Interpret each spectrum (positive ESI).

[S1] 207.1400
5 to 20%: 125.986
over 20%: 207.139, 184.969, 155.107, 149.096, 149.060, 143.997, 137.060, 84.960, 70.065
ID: Low-mass fragments fit 155.107 C9H15O2+. No confident formula. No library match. Retention time: 1.4 min.

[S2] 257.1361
up to 5%: 109.065 [C7H9O+], 99.044 [C5H7O2+], 95.049 [C6H7O+]
5 to 20%: 239.149, 239.125 [C11H20NaO4+], 232.929, 140.068, 133.086 [C6H13O3+], 89.060 [C4H9O2+]
over 20%: 257.136 [precursor]
ID: Ion formula probably C11H22NaO5+. This scan alone may not settle the call. (p = 0.62). Retention time: 1.4 min.

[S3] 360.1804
5 to 20%: 200.127 [C10H18NO3+], 181.049 [C9H9O4+], 164.080, 155.070 [C8H11O3+], 149.060 [C9H9O2+], 140.047, 126.055, 102.091
over 20%: 163.075 [C10H11O2+], 105.034 [C7H5O+]
ID: Ion C20H26NO5+, likely [M+NH4]+ of C20H22O5; structure open. (p = 0.90). Retention time: 1.5 min.
Candidates for C20H22O5 [M+NH4]+, with the chance of each: 30% Di(propylene glycol) dibenzoate, CC(COCC(C)OC(=O)c1ccccc1)OC(=O)c1ccccc1; 14% 2-(2-benzoyloxypropoxy)propyl benzoate, CC(COC(=O)c1ccccc1)OCC(C)OC(=O)c1ccccc1; 8% 3-(3-benzoyloxypropoxy)propyl benzoate, O=C(OCCCOCCCOC(=O)c1ccccc1)c1ccccc1; 7% 2-(1-benzoyloxypropan-2-yloxy)propyl benzoate, CC(COC(=O)c1ccccc1)OC(C)COC(=O)c1ccccc1; 41% not listed

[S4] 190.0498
up to 5%: 168.073, 155.071, 139.982, 137.060, 116.966
5 to 20%: 173.081, 167.977, 163.059
over 20%: 190.050 [precursor], 162.055 [C9H8NO2+]
ID: [M+H]+ of C10H7NO3, probably Kynurenic acid, O=C(O)c1cc(=O)c2ccccc2[nH]1. This scan alone may not settle the call. (p = 0.72). Retention time: 1.5 min.
Candidates for C10H7NO3 [M+H]+, with the chance of each: 72% Kynurenic acid, O=C(O)c1cc(=O)c2ccccc2[nH]1; 28% not listed

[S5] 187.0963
5 to 20%: 163.940, 126.055
over 20%: 169.086 [C9H13O3+], 155.034, 151.076 [C9H11O2+], 129.091 [C7H13O2+], 127.039 [C6H7O3+], 123.080 [C8H11O+], 95.086 [C7H11+], 81.070 [C6H9+]
ID: Ion C9H15O4+, likely [M+H]+ of C9H14O4; structure open. (p = 0.86). Retention time: 1.5 min.

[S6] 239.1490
5 to 20%: 239.149 [precursor], 199.094, 177.112 [C8H17O4+], 163.075, 105.034 [C7H5O+], 73.029 [C3H5O2+], 59.050 [C3H7O+]
over 20%: 195.123 [C8H19O5+], 133.086 [C6H13O3+], 89.060 [C4H9O2+]
ID: [M+H]+ of C10H22O6, probably pentaethylene glycol, OCCOCCOCCOCCOCCO. (p = 0.84). Retention time: 1.5 min.
Candidates for C10H22O6 [M+H]+, with the chance of each: 84% pentaethylene glycol, OCCOCCOCCOCCOCCO; 16% not listed

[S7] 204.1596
5 to 20%: 163.940, 141.091 [C8H13O2+], 126.055, 95.086 [C7H11+], 84.045, 81.070 [C6H9+]
over 20%: 187.097, 169.086, 151.076, 123.080 [C8H11O+]
ID: Ion C10H22NO3+, likely [M+NH4]+ of C10H18O3; structure open. (p = 0.77). Retention time: 1.5 min.

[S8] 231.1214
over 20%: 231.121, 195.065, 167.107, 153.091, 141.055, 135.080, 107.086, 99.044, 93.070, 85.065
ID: Precursor loses CH2O2 + H2O to 167.107. Low-mass fragments fit 141.055 C7H9O3+, 107.086 C8H11+, 93.070 C7H9+, 85.065 C5H9O+. No confident formula. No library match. Retention time: 1.5 min.

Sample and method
Organism: Homo sapiens
Acquired on: Q Exactive
Extract: ethanol-water (9:1)
Material: feces
Method: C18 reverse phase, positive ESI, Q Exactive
Time: day 4
